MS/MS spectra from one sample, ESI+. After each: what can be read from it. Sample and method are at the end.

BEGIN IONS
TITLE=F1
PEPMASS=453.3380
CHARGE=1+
453.3363 100 C30H45O3+ (precursor)
435.3261 25 C30H43O2+ (H2O lost)
247.1687 14 C16H23O2+
233.1538 54 C15H21O2+
229.1590 56 C16H21O+
215.1435 18 C15H19O+
205.1589 75 C14H21O+
187.1482 8 C14H19+
175.1118 14 C12H15O+
163.1119 21 C11H15O+
133.0861 14
89.0599 18
71.0859 8 C5H11+
57.0704 8 C4H9+
END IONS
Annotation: The ion is C30H45O3+. This scan alone may not settle the call. Retention time: 373 s.

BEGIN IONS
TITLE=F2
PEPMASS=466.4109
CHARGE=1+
449.3835 20 C25H53O6+ (NH3 lost)
421.3532 15 C23H49O6+ (C2H7N lost)
239.1489 45 C10H23O6+
195.1229 6 C8H19O5+
177.1121 13
133.0860 66
113.1328 4 C8H17+
99.1168 9 C7H15+
89.0598 100
85.1013 56 C6H13+
83.0858 6 C6H11+
73.0288 24 C3H5O2+
71.0859 60 C5H11+
57.0704 56 C4H9+
END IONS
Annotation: Tentatively CCCCCCCCCCCCCCCOCCOCCOCCOCCOCCO or a related isomer (C25H52O6, [M+NH4]+). Retention time: 376 s.
Ranked candidates for C25H52O6 [M+NH4]+: CCCCCCCCCCCCCCCOCCOCCOCCOCCOCCO: 0.55; none of these: 0.45

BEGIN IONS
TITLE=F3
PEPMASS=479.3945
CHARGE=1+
423.2002 8
349.1267 3
283.1753 12 C12H27O7+
177.1123 15
133.0860 56
99.1169 4
97.1013 3
89.0598 100
87.0442 4
85.1013 33 C6H13+
73.0652 4
71.0859 40 C5H11+
69.0702 3
57.0704 43 C4H9+
END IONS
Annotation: Tentatively 3,6,9,12,15,18-Hexaoxadotriacontan-1-ol, CCCCCCCCCCCCCCOCCOCCOCCOCCOCCOCCO or a related isomer (C26H54O7, [M+H]+). Retention time: 368 s.
Ranked candidates for C26H54O7 [M+H]+: 3,6,9,12,15,18-Hexaoxadotriacontan-1-ol, CCCCCCCCCCCCCCOCCOCCOCCOCCOCCOCCO: 0.66; none of these: 0.34

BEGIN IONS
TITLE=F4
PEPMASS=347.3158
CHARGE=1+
206.1132 2
151.0966 51 C6H15O4+
133.0860 22
127.1473 3
119.0701 2
107.0704 8 C4H11O3+
99.1168 6 C7H15+
97.1014 2
89.0598 100
85.1014 67 C6H13+
83.0857 4
71.0859 96 C5H11+
69.0702 3
57.0704 89 C4H9+
END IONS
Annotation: Likely 2-[2-(2-tetradecoxyethoxy)ethoxy]ethanol, CCCCCCCCCCCCCCOCCOCCOCCO or a close isomer (C20H42O4, [M+H]+). Retention time: 369 s.
Ranked candidates for C20H42O4 [M+H]+: 2-[2-(2-tetradecoxyethoxy)ethoxy]ethanol, CCCCCCCCCCCCCCOCCOCCOCCO: 0.71; none of these: 0.29

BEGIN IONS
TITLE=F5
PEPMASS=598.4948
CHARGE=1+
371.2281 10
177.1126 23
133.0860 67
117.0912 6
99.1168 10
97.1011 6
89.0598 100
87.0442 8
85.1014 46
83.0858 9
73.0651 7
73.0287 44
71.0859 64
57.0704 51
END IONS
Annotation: Fragments with one fitting formula: 133.0860 C6H13O3+, 117.0912 C6H13O2+, 99.1168 C7H15+, 97.1011 C7H13+, 89.0598 C4H9O2+, 87.0442 C4H7O2+, 85.1014 C6H13+, 83.0858 C6H11+, 73.0651 C4H9O+, 73.0287 C3H5O2+, 71.0859 C5H11+, 57.0704 C4H9+. Possible markers: 133.0860 (polyethylene glycol unit), 89.0598 (polyethylene glycol unit). No formula scored well. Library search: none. Retention time: 370 s.

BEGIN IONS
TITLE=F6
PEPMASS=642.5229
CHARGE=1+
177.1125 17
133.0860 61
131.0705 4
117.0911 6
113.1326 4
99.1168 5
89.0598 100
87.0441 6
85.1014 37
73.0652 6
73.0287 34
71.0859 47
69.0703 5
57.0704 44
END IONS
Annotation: Fragments with one fitting formula: 133.0860 C6H13O3+, 117.0911 C6H13O2+, 89.0598 C4H9O2+, 87.0441 C4H7O2+, 85.1014 C6H13+, 73.0652 C4H9O+, 73.0287 C3H5O2+, 71.0859 C5H11+, 57.0704 C4H9+. Possible markers: 133.0860 (polyethylene glycol unit), 89.0598 (polyethylene glycol unit). No formula scored well. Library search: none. Retention time: 370 s.

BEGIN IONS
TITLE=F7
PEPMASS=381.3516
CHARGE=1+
381.3518 100 C28H45+ (precursor)
173.1326 15 C13H17+
159.1169 39 C12H15+
147.1168 22 C11H15+
145.1012 41 C11H13+
133.1011 28 C10H13+
115.0754 19
109.1012 15 C8H13+
105.0699 13 C8H9+
98.9843 19
97.1012 12 C7H13+
95.0855 25 C7H11+
81.0700 32 C6H9+
69.0702 16 C5H9+
END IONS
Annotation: Ion C28H45+, likely [M+H-2H2O]+ of C28H48O2; structure open. Retention time: 367 s.

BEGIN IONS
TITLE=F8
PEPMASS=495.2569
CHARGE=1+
495.2569 100 C24H40NaO9+ (precursor)
477.3354 2
439.1935 17 C20H32NaO9+ (C4H8 lost)
412.7420 1
393.1882 2 C19H30NaO7+
383.1311 3 C16H24NaO9+
371.0492 1
365.1937 5 C18H30NaO6+
270.8608 1
225.2172 1
88.0392 1
END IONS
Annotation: Ion C24H40NaO9+, likely [M+Na]+ of C24H40O9; structure open. This ion alone may not settle the call. Retention time: 380 s.

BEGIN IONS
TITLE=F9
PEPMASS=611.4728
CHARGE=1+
570.7482 8
323.8435 7
177.1127 6 C8H17O4+
133.0859 36 C6H13O3+
95.0861 6 C7H11+
89.0598 100 C4H9O2+
85.1014 19 C6H13+
83.9310 5
73.0649 9 C4H9O+
71.0858 34 C5H11+
57.0704 35 C4H9+
END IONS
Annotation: Tentatively CCCCCCCCCCCCCCOCCOCCOCCOCCOCCOCCOCCOCCOCCO or a related isomer (C32H66O10, [M+H]+). Likely class: Organooxygen compounds. Retention time: 384 s.
Ranked candidates for C32H66O10 [M+H]+: CCCCCCCCCCCCCCOCCOCCOCCOCCOCCOCCOCCOCCOCCO: 0.55; none of these: 0.45

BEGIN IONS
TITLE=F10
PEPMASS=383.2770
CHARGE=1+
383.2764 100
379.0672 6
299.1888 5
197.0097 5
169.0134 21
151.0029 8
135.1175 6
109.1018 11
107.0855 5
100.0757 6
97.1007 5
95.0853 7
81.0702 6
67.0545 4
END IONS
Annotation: Fragments with one fitting formula: 135.1175 C10H15+, 109.1018 C8H13+, 107.0855 C8H11+, 100.0757 C5H10NO+, 97.1007 C7H13+, 95.0853 C7H11+, 81.0702 C6H9+, 67.0545 C5H7+. No formula scored well. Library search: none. Retention time: 386 s.

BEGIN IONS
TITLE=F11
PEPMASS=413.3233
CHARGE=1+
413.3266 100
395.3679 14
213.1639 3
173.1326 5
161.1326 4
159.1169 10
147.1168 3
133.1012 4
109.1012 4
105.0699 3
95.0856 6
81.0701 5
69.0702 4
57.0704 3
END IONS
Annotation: Fragments with one fitting formula: 173.1326 C13H17+, 161.1326 C12H17+, 159.1169 C12H15+, 147.1168 C11H15+, 133.1012 C10H13+, 109.1012 C8H13+, 105.0699 C8H9+, 95.0856 C7H11+, 81.0701 C6H9+, 69.0702 C5H9+, 57.0704 C4H9+. No formula scored well. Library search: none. Retention time: 365 s.

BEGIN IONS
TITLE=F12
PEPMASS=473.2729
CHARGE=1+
389.1697 16
315.1438 16 C15H23O7+
315.0973 6
259.0812 12 C11H15O7+
231.0141 27 C8H7O8+
213.0029 4 C8H5O7+
203.0187 22 C7H7O7+
185.0078 11 C7H5O6+
169.0860 28 C9H13O3+
159.0289 18 C6H7O5+
157.0133 6 C6H5O5+
113.0233 100 C5H5O3+
69.0340 11 C4H5O+
57.0704 29 C4H9+
END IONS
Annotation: Ion C24H41O9+, likely [M+H]+ of C24H40O9; structure open. Likely class: Carboxylic acids and derivatives. Retention time: 380 s.
Ranked candidates for C24H40O9 [M+H]+: tetrabutyl oxolane-2,3,4,5-tetracarboxylate, CCCCOC(=O)C1OC(C(=O)OCCCC)C(C(=O)OCCCC)C1C(=O)OCCCC: 0.15; tetrakis(2-methylpropyl) oxolane-2,3,4,5-tetracarboxylate, CC(C)COC(=O)C1OC(C(=O)OCC(C)C)C(C(=O)OCC(C)C)C1C(=O)OCC(C)C: 0.13; none of these: 0.72

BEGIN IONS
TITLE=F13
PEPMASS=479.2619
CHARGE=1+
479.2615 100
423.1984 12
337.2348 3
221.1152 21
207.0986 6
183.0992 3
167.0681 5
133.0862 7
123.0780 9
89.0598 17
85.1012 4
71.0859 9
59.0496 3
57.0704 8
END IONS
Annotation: Neutral losses: C4H8 to 423.1984. Fragments with one fitting formula: 133.0862 C6H13O3+, 89.0598 C4H9O2+, 85.1012 C6H13+, 71.0859 C5H11+, 59.0496 C3H7O+, 57.0704 C4H9+. Possible markers: 133.0862 (polyethylene glycol unit), 89.0598 (polyethylene glycol unit). Formula candidates: C24H40NaO8+ (score 0.30, explains 89%). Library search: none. Retention time: 378 s.

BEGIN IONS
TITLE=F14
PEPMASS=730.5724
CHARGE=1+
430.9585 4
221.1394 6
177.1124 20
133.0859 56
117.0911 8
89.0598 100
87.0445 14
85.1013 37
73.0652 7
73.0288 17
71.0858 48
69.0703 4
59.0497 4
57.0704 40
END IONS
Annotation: Fragments with one fitting formula: 133.0859 C6H13O3+, 117.0911 C6H13O2+, 89.0598 C4H9O2+, 87.0445 C4H7O2+, 85.1013 C6H13+, 73.0652 C4H9O+, 73.0288 C3H5O2+, 71.0858 C5H11+, 57.0704 C4H9+. Possible markers: 133.0859 (polyethylene glycol unit), 89.0598 (polyethylene glycol unit). No formula scored well. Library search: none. Retention time: 371 s.

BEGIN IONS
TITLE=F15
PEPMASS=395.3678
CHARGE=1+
395.3679 100 C29H47+ (precursor)
173.1327 14 C13H17+
161.1324 15 C12H17+
159.1170 41 C12H15+
147.1169 27 C11H15+
145.1012 47 C11H13+
133.1012 31 C10H13+
109.1013 16 C8H13+
107.0855 15 C8H11+
95.0856 25 C7H11+
81.0701 32 C6H9+
71.0858 15 C5H11+
69.0702 16 C5H9+
57.0704 14 C4H9+
END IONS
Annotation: Ion C29H47+, likely [M+H-2H2O]+ of C29H50O2; structure open. Likely class: Steroids and steroid derivatives. Retention time: 382 s.

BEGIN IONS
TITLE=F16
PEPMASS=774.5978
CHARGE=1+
609.4944 6 C33H69O9+
459.3908 5
219.9120 5
177.1121 16 C8H17O4+
133.0859 69 C6H13O3+
117.0911 15 C6H13O2+
89.0598 100 C4H9O2+
87.0442 16 C4H7O2+
85.1013 39 C6H13+
73.0652 7 C4H9O+
73.0287 20 C3H5O2+
71.0859 40 C5H11+
59.0497 10 C3H7O+
57.0704 45 C4H9+
END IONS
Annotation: Ion C39H84NO13+, likely [M+NH4]+ of C39H80O13; structure open. Retention time: 369 s.
Ranked candidates for C39H80O13 [M+NH4]+: CCCCCCCCCCCCCCCOCCOCCOCCOCCOCCOCCOCCOCCOCCOCCOCCOCCO: 0.08; CCCCCCCCCCCCCOCC(C)OCC(C)OCCOCCOCCOCCOCCOCCOCCOCCOCCOCCO (in silico): 0.03; CCCCCCCCCCCCOCC(C)OCC(C)OCC(C)OCCOCCOCCOCCOCCOCCOCCOCCOCCO (in silico): 0.03; none of these: 0.86

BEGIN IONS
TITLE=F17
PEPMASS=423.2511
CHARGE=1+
311.1248 5 C12H24O7P+
237.0525 13 C8H14O6P+
199.0007 6 C4H8O7P+
195.1231 5
180.9898 100 C4H6O6P+
162.9793 18 C4H4O5P+
152.9948 18 C3H6O5P+
133.0860 4
109.1013 3
95.0856 3
89.0597 6 C4H9O2+
85.1013 5 C6H13+
71.0858 7 C5H11+
57.0704 8 C4H9+
END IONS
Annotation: Tentative composition C20H40O7P+. Retention time: 378 s.
Ranked candidates for C20H39O7P [M+H]+: (1,4-dioctoxy-1,4-dioxobutan-2-yl)phosphonic acid, CCCCCCCCOC(=O)CC(C(=O)OCCCCCCCC)P(=O)(O)O: 0.13; dibutyl 2-dibutoxyphosphorylbutanedioate, CCCCOC(=O)CC(C(=O)OCCCC)P(=O)(OCCCC)OCCCC: 0.09; none of these: 0.78

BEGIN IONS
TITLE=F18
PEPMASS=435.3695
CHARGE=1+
417.3362 6
239.1486 8 C10H23O6+
177.1123 3
153.0547 3
151.0967 3
133.0859 36
107.0704 4 C4H11O3+
97.1011 3
89.0598 100
85.1014 20 C6H13+
83.0855 4 C6H11+
71.0858 29 C5H11+
69.0703 3
57.0704 22 C4H9+
END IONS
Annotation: Tentatively CCCCCCCCCCCCCCOCCOCCOCCOCCOCCO or a related isomer (C24H50O6, [M+H]+). Likely class: Organooxygen compounds. Retention time: 387 s.
Ranked candidates for C24H50O6 [M+H]+: CCCCCCCCCCCCCCOCCOCCOCCOCCOCCO: 0.54; none of these: 0.46

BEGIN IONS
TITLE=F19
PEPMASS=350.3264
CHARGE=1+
333.3003 11 C19H41O4+ (NH3 lost)
189.2204 1
151.0966 94 C6H15O4+
133.0860 20
113.1324 2
107.0703 7 C4H11O3+
99.1168 2
89.0598 100
85.1014 20 C6H13+
73.0650 1
71.0859 30 C5H11+
69.0703 2
57.0704 31 C4H9+
END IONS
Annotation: Tentatively 2-[2-(2-tridecoxyethoxy)ethoxy]ethanol, CCCCCCCCCCCCCOCCOCCOCCO or a related isomer (C19H40O4, [M+NH4]+). Likely class: Organooxygen compounds. Retention time: 367 s.
Ranked candidates for C19H40O4 [M+NH4]+: 2-[2-(2-tridecoxyethoxy)ethoxy]ethanol, CCCCCCCCCCCCCOCCOCCOCCO: 0.59; 2-[2-[2-(11-methyldodecoxy)ethoxy]ethoxy]ethanol, CC(C)CCCCCCCCCCOCCOCCOCCO: 0.07; none of these: 0.34

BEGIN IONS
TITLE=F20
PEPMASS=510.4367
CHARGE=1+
493.4086 13 C27H57O7+ (NH3 lost)
465.3770 4
339.9263 4
283.1751 27 C12H27O7+
177.1122 18
133.0860 62
99.1167 6 C7H15+
95.0853 5 C7H11+
89.0599 100
87.0442 8 C4H7O2+
85.1013 50 C6H13+
73.0288 22 C3H5O2+
71.0859 65 C5H11+
57.0704 53 C4H9+
END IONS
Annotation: Tentatively CCCCCCCCCCCCCCCOCCOCCOCCOCCOCCOCCO or a related isomer (C27H56O7, [M+NH4]+). Likely class: Organooxygen compounds. Retention time: 372 s.
Ranked candidates for C27H56O7 [M+NH4]+: CCCCCCCCCCCCCCCOCCOCCOCCOCCOCCOCCO: 0.64; none of these: 0.36

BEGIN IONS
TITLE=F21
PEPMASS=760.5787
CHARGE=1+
285.2784 5 C18H37O2+
177.1125 15 C8H17O4+
133.0859 46 C6H13O3+
117.0909 7 C6H13O2+
111.1168 4 C8H15+
97.1012 5 C7H13+
89.0598 100 C4H9O2+
87.0443 8 C4H7O2+
85.1014 21 C6H13+
83.0856 4
73.0651 10 C4H9O+
71.0859 30 C5H11+
69.0703 4
57.0704 21 C4H9+
END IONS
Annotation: Tentatively CCCCCCCCCCCCCCOCCOCCOCCOCCOCCOCCOCCOCCOCCOCCOCCOCCO or a related isomer (C38H78O13, [M+NH4]+). Retention time: 380 s.
Ranked candidates for C38H78O13 [M+NH4]+: CCCCCCCCCCCCCCOCCOCCOCCOCCOCCOCCOCCOCCOCCOCCOCCOCCO: 0.53; none of these: 0.47

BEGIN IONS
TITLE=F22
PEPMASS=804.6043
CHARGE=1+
177.1123 15 C8H17O4+
175.0972 3
133.0859 49 C6H13O3+
131.0704 5 C6H11O3+
117.0909 7 C6H13O2+
103.0390 3
99.1168 5 C7H15+
89.0598 100 C4H9O2+
87.0442 15 C4H7O2+
85.1013 26 C6H13+
73.0651 7 C4H9O+
71.0859 39 C5H11+
69.0703 3
57.0704 32 C4H9+
END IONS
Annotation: Tentatively CCCCCCCCCCCCCCOCCOCCOCCOCCOCCOCCOCCOCCOCCOCCOCCOCCOCCO or a related isomer (C40H82O14, [M+NH4]+). Likely class: Organooxygen compounds. Retention time: 361 s.
Ranked candidates for C40H82O14 [M+NH4]+: CCCCCCCCCCCCCCOCCOCCOCCOCCOCCOCCOCCOCCOCCOCCOCCOCCOCCO: 0.52; none of these: 0.48

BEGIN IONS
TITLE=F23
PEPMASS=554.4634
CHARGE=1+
537.4355 13 C29H61O8+ (NH3 lost)
327.2018 17 C14H31O8+
177.1123 20
133.0860 73
113.1328 5 C8H17+
99.1169 7 C7H15+
97.1011 5 C7H13+
89.0598 100
85.1013 45 C6H13+
83.0855 4 C6H11+
73.0287 24 C3H5O2+
71.0859 58 C5H11+
69.0703 5 C5H9+
57.0704 47 C4H9+
END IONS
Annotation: Tentatively CCCCCCCCCCCCCCCOCCOCCOCCOCCOCCOCCOCCO or a related isomer (C29H60O8, [M+NH4]+). Likely class: Organooxygen compounds. Retention time: 373 s.
Ranked candidates for C29H60O8 [M+NH4]+: CCCCCCCCCCCCCCCOCCOCCOCCOCCOCCOCCOCCO: 0.64; none of these: 0.36

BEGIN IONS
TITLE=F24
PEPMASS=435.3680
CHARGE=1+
435.3694 6 C24H51O6+ (precursor)
239.1490 24 C10H23O6+
195.1228 3
177.1124 9
151.0964 6 C6H15O4+
133.0859 65
107.0703 5 C4H11O3+
99.1168 5 C7H15+
89.0598 100
85.1013 44 C6H13+
83.0857 4
71.0859 60 C5H11+
69.0702 4 C5H9+
57.0704 53 C4H9+
END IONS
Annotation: Tentatively CCCCCCCCCCCCCCOCCOCCOCCOCCOCCO or a related isomer (C24H50O6, [M+H]+). Likely class: Organooxygen compounds. Retention time: 365 s.
Ranked candidates for C24H50O6 [M+H]+: CCCCCCCCCCCCCCOCCOCCOCCOCCOCCO: 0.54; none of these: 0.46

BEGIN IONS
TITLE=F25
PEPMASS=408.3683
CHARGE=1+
391.3423 45 C22H47O5+ (NH3 lost)
377.3253 5 C21H45O5+ (CH5N lost)
195.1228 80 C8H19O5+
177.1122 15
163.0963 4 C7H15O4+
151.0966 7 C6H15O4+
133.0859 54
107.0703 9 C4H11O3+
103.0388 5 C4H7O3+
89.0598 100
87.0442 4 C4H7O2+
85.1013 45 C6H13+
71.0859 62 C5H11+
57.0704 56 C4H9+
END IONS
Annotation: Tentatively 2-[2-[2-(2-tetradecoxyethoxy)ethoxy]ethoxy]ethanol, CCCCCCCCCCCCCCOCCOCCOCCOCCO or a related isomer (C22H46O5, [M+NH4]+). Likely class: Organooxygen compounds. Retention time: 366 s.
Ranked candidates for C22H46O5 [M+NH4]+: 2-[2-[2-(2-tetradecoxyethoxy)ethoxy]ethoxy]ethanol, CCCCCCCCCCCCCCOCCOCCOCCOCCO: 0.69; none of these: 0.31

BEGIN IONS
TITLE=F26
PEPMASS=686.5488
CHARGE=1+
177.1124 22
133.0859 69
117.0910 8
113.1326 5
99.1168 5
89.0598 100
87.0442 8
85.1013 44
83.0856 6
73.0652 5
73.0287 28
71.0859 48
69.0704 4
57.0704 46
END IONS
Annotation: Fragments with one fitting formula: 133.0859 C6H13O3+, 117.0910 C6H13O2+, 89.0598 C4H9O2+, 87.0442 C4H7O2+, 85.1013 C6H13+, 83.0856 C6H11+, 73.0652 C4H9O+, 73.0287 C3H5O2+, 71.0859 C5H11+, 57.0704 C4H9+. Possible markers: 133.0859 (polyethylene glycol unit), 89.0598 (polyethylene glycol unit). No formula scored well. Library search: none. Retention time: 371 s.

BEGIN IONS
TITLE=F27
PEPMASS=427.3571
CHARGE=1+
427.3561 61 C29H47O2+ (precursor)
409.3475 22 C29H45O+ (H2O lost)
381.3528 23 C28H45+ (CH2O2 lost)
213.0759 59
195.0652 98
167.0704 100
165.0910 33 C10H13O2+
123.0803 35 C8H11O+
121.0647 36 C8H9O+
109.1013 25 C8H13+
95.0855 44 C7H11+
81.0702 27 C6H9+
69.0703 21 C5H9+
57.0704 29 C4H9+
END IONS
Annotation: The ion is C29H47O2+. This scan alone may not settle the call. Retention time: 369 s.

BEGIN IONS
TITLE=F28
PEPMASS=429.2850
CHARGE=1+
411.3642 25
393.3525 25
225.0759 100 C11H13O5+
197.0809 38 C10H13O4+
179.0703 35 C10H11O3+
151.0755 31 C9H11O2+
125.0961 23 C8H13O+
109.1013 16 C8H13+
95.0856 30 C7H11+
85.1014 15 C6H13+
81.0701 26 C6H9+
71.0495 53 C4H7O+
69.0703 18 C5H9+
57.0704 19 C4H9+
END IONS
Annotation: Ion C23H41O7+, likely [M+H]+ of C23H40O7; structure open. Retention time: 373 s.

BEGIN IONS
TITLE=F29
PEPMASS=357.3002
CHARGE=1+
339.2899 39 C21H39O3+ (H2O lost)
265.2526 69 C18H33O+ (C3H8O3 lost)
247.2419 94 C18H31+
149.1327 53 C11H17+
135.1168 83 C10H15+
121.1011 100 C9H13+
109.1012 46 C8H13+
107.0857 41 C8H11+
97.1013 39 C7H13+
95.0855 70 C7H11+
83.0857 59 C6H11+
81.0701 55 C6H9+
69.0702 60 C5H9+
67.0546 36 C5H7+
END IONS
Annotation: A weak lead: MG 18:1, C21H40O4, [M+H]+. Retention time: 384 s.

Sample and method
Organism or sample type: Homo sapiens
Instrument: Q Exactive
Time: day 4
Clinical group: Staphylococcus aureus device infection
Method: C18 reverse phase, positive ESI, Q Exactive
Treatment: bacteriophage therapy with antibiotics
Extract: ethanol-water (9:1)
Material: feces swab
Project: Bacteriophage
